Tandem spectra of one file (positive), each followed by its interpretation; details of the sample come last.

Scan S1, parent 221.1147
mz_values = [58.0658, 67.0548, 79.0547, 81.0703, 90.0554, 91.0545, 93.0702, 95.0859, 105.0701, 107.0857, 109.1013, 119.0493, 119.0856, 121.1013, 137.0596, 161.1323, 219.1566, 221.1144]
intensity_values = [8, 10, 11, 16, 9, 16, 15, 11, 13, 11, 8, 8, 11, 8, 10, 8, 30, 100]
Low-mass fragments fit 121.1013 C9H13+, 109.1013 C8H13+, 107.0857 C8H11+, 95.0859 C7H11+, 93.0702 C7H9+, 90.0554 C3H8NO2+, 81.0703 C6H9+, 79.0547 C6H7+, 67.0548 C5H7+, 58.0658 C3H8N+. Formula: undetermined. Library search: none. Observed at 2.6 min.

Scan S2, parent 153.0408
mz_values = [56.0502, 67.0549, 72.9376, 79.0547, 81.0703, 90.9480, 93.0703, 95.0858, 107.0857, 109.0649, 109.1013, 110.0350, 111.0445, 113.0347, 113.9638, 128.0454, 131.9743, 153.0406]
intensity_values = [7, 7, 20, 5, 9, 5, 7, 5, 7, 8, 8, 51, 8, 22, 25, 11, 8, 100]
Ion C5H5N4O2+, likely [M+H]+ of C5H4N4O2; structure open. Observed at 2.7 min.

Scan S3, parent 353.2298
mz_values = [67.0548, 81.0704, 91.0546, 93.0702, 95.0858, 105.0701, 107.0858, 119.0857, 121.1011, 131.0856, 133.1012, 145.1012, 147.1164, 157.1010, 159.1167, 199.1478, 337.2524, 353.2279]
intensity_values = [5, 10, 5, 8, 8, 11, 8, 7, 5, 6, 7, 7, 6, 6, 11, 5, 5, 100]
Tentative composition C18H34NaO5+. Estimated probability 0.76. Observed at 2.7 min.
Assigned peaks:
  67.0548: C5H7+
  81.0704: C6H9+
  91.0546: C7H7+
  93.0702: C7H9+
  95.0858: C7H11+
  105.0701: C8H9+
  107.0858: C8H11+
  119.0857: C9H11+
  121.1011: C9H13+
  131.0856: C10H11+
  133.1012: C10H13+
  145.1012: C11H13+
  147.1164: C11H15+
  157.1010: C12H13+
  159.1167: C12H15+
  199.1478: C15H19+
  353.2279: C18H34NaO5+ (precursor)

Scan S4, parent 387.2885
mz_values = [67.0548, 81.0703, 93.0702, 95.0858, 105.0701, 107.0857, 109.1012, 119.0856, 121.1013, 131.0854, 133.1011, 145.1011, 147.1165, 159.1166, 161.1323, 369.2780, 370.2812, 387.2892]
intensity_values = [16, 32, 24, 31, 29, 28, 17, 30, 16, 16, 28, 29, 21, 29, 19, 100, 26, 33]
[M+H-2H2O]+ of C25H42O5; probably COC(=O)CCC(C)C1CCC2C3C(O)C(O)C4CC(O)CCC4(C)C3CCC12C or a near isomer. Class: Steroids and steroid derivatives. Estimated probability 0.80. Observed at 2.8 min.
Assigned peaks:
  67.0548: C5H7+
  81.0703: C6H9+
  93.0702: C7H9+
  95.0858: C7H11+
  105.0701: C8H9+
  107.0857: C8H11+
  109.1012: C8H13+
  119.0856: C9H11+
  121.1013: C9H13+
  131.0854: C10H11+
  133.1011: C10H13+
  145.1011: C11H13+
  147.1165: C11H15+
  159.1166: C12H15+
  161.1323: C12H17+
  369.2780: C25H37O2+
  387.2892: C25H39O3+ (precursor)
Candidates, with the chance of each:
  22% COC(=O)CCC(C)C1CCC2C3C(O)C(O)C4CC(O)CCC4(C)C3CCC12C as [M+H-2H2O]+
  8% COC(=O)CCC(C)C1CCC2C3C(O)CC4(O)CC(O)CCC4(C)C3CCC12C as [M+H-2H2O]+
  4% COC(=O)CCC(C)C1CCC2C3CC(=O)C4CC(O)CCC4(C)C3CCC12C as [M+H-H2O]+
  66% something else

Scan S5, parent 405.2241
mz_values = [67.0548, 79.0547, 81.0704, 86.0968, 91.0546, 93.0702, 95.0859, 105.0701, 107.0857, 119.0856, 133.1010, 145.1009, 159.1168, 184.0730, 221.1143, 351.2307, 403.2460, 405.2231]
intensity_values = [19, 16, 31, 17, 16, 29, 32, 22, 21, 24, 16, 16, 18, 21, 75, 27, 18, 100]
Low-mass fragments fit 159.1168 C12H15+, 145.1009 C11H13+, 133.1010 C10H13+, 119.0856 C9H11+, 107.0857 C8H11+, 105.0701 C8H9+, 95.0859 C7H11+, 93.0702 C7H9+, 91.0546 C7H7+, 86.0968 C5H12N+, 81.0704 C6H9+, 79.0547 C6H7+, 67.0548 C5H7+. Possible markers: 91.0546 (benzyl or tropylium). Formula: undetermined. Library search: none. Observed at 2.8 min.

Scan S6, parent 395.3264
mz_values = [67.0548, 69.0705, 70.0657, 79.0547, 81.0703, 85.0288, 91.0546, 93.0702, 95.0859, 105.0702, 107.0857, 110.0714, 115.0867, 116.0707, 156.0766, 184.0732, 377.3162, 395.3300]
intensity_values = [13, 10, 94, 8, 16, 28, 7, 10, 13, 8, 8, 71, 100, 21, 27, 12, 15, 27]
Ion C23H43N2O3+, likely [M+H]+ of C23H42N2O3; structure open. Class: Carboxylic acids and derivatives. Estimated probability 0.87. Observed at 2.8 min.
Assigned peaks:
  67.0548: C5H7+
  69.0705: C5H9+
  70.0657: C4H8N+
  79.0547: C6H7+
  81.0703: C6H9+
  85.0288: C4H5O2+
  91.0546: C7H7+
  93.0702: C7H9+
  95.0859: C7H11+
  105.0702: C8H9+
  107.0857: C8H11+
  115.0867: C5H11N2O+
  116.0707: C5H10NO2+
  377.3162: C23H41N2O2+
  395.3300: C23H43N2O3+ (precursor)

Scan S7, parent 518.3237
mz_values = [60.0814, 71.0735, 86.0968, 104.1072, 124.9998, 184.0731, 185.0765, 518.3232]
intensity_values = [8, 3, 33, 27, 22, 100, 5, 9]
Tentative composition C24H50NNaO7P+. Class: Glycerophospholipids. Another ion of the same compound would help confirm this. Estimated probability 0.90. Observed at 2.8 min.
Assigned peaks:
  60.0814: C3H10N+
  86.0968: C5H12N+
  104.1072: C5H14NO+
  518.3232: C24H50NNaO7P+ (precursor)

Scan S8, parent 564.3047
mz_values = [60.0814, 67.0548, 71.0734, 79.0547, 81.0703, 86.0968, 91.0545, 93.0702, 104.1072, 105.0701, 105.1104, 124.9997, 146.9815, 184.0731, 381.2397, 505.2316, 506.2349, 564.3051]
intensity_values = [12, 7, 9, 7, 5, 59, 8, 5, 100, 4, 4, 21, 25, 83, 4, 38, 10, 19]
A weak lead: LPC 20:5, C28H48NO7P, [M+Na]+. Estimated probability 0.64. Observed at 2.8 min.
Assigned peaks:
  60.0814: C3H10N+
  67.0548: C5H7+
  79.0547: C6H7+
  81.0703: C6H9+
  86.0968: C5H12N+
  91.0545: C7H7+
  93.0702: C7H9+
  104.1072: C5H14NO+
  105.0701: C8H9+
  146.9815: C2H5NaO4P+
  505.2316: C25H39NaO7P+
  564.3051: C28H48NNaO7P+ (precursor)

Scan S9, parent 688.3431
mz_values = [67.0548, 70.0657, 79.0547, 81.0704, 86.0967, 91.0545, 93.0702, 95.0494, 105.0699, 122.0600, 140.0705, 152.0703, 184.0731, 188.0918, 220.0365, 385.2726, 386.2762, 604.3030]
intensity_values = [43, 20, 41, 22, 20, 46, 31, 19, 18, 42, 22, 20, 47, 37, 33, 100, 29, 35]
[M+H]+ of C33H54NO12P; a weak lead is CCC=CCC=CCC=CCC=CCC=CCC=CCCC(=O)OC(CO)COP(=O)(O)OCCNCC1(O)OCC(O)C(O)C1O or something close to it. A better scan would help confirm this. Estimated probability 0.51. Observed at 2.9 min.
Assigned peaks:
  67.0548: C5H7+
  70.0657: C4H8N+
  79.0547: C6H7+
  81.0704: C6H9+
  86.0967: C5H12N+
  91.0545: C7H7+
  93.0702: C7H9+
  95.0494: C6H7O+
  105.0699: C8H9+
  122.0600: C7H8NO+
  140.0705: C7H10NO2+
  152.0703: C8H10NO2+
  184.0731: C5H15NO4P+
  188.0918: C8H14NO4+
  220.0365: C7H11NO5P+
  604.3030: C32H47NO8P+
Candidates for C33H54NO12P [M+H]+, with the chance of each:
  26% CCC=CCC=CCC=CCC=CCC=CCC=CCCC(=O)OCC(O)COP(=O)(O)OCCNCC1(O)OCC(O)C(O)C1O
  21% CCC=CCC=CCC=CCC=CCC=CCC=CCCC(=O)OC(CO)COP(=O)(O)OCCNCC1(O)OCC(O)C(O)C1O
  53% something else

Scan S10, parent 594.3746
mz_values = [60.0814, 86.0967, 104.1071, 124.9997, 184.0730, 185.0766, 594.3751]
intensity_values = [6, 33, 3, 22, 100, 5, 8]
Probably PC 21:1;O, C29H57NO9P, as [M]+. Estimated probability 0.85. Observed at 3.0 min.
Assigned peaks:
  60.0814: C3H10N+
  86.0967: C5H12N+
  124.9997: C2H6O4P+
  184.0730: C5H15NO4P+
  594.3751: C29H57NO9P+ (precursor)

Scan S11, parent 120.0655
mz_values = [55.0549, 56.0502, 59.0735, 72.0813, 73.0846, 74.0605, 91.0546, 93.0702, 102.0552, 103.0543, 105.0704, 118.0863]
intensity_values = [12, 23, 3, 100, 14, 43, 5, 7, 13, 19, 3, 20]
Ion C4H10NO3+, likely [M+H]+ of C4H9NO3; structure open. Observed at 3.0 min.

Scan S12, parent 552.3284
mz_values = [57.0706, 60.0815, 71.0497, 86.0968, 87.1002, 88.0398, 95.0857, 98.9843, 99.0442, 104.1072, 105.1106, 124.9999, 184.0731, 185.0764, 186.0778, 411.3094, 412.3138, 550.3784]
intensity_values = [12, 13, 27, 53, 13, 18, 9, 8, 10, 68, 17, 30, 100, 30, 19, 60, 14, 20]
Tentative composition C26H51NO9P+. Class: Glycerophospholipids. Estimated probability 0.80. Observed at 3.0 min.
Assigned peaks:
  57.0706: C4H9+
  60.0815: C3H10N+
  71.0497: C4H7O+
  86.0968: C5H12N+
  88.0398: C3H6NO2+
  95.0857: C7H11+
  98.9843: H4O4P+
  99.0442: C5H7O2+
  104.1072: C5H14NO+
  124.9999: C2H6O4P+
  184.0731: C5H15NO4P+
  411.3094: C24H43O5+

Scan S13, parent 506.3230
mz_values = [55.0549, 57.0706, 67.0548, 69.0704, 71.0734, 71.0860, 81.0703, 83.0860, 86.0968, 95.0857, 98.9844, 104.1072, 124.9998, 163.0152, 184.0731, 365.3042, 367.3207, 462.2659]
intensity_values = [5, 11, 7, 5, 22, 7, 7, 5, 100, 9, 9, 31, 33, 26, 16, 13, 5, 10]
Tentative composition C25H49NO7P+. Class: Glycerophospholipids. Estimated probability 0.64. Observed at 3.0 min.
Assigned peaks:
  55.0549: C4H7+
  57.0706: C4H9+
  67.0548: C5H7+
  69.0704: C5H9+
  71.0860: C5H11+
  81.0703: C6H9+
  83.0860: C6H11+
  86.0968: C5H12N+
  95.0857: C7H11+
  98.9844: H4O4P+
  104.1072: C5H14NO+
  124.9998: C2H6O4P+
  163.0152: C5H8O4P+
  184.0731: C5H15NO4P+
  365.3042: C23H41O3+
  367.3207: C23H43O3+

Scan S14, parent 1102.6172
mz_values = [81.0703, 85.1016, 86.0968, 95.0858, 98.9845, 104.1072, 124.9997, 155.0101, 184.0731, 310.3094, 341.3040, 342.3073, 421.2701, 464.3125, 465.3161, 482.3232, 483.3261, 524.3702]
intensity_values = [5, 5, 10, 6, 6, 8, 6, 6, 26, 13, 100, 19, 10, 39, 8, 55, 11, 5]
Low-mass fragments fit 104.1072 C5H14NO+, 95.0858 C7H11+, 86.0968 C5H12N+, 85.1016 C6H13+. Formula: undetermined. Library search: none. Observed at 3.1 min.

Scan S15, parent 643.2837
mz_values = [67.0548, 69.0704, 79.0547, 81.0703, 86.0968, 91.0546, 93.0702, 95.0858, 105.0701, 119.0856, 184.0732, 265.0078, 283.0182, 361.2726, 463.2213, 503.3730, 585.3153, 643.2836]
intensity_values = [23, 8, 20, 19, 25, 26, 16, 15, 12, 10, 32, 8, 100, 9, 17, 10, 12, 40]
Mass differences fit C6H12O6 to 463.2213. Low-mass fragments fit 119.0856 C9H11+, 105.0701 C8H9+, 95.0858 C7H11+, 93.0702 C7H9+, 91.0546 C7H7+, 86.0968 C5H12N+, 81.0703 C6H9+, 79.0547 C6H7+, 69.0704 C5H9+, 67.0548 C5H7+. Possible markers: 91.0546 (benzyl or tropylium). Formula candidates: C28H48KN2O12+, score 0.08. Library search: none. Observed at 3.1 min.

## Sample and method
Species: Mus musculus
MS platform: Q Exactive Plus
Study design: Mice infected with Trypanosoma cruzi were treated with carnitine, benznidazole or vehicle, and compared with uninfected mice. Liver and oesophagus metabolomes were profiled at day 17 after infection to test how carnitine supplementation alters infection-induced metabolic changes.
Strain: C3H/HeJ
Method: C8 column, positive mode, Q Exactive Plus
Health: acute Chagas disease
Material: liver
Treatment: infected, vehicle (water)
Time: 17 days after infection
Study: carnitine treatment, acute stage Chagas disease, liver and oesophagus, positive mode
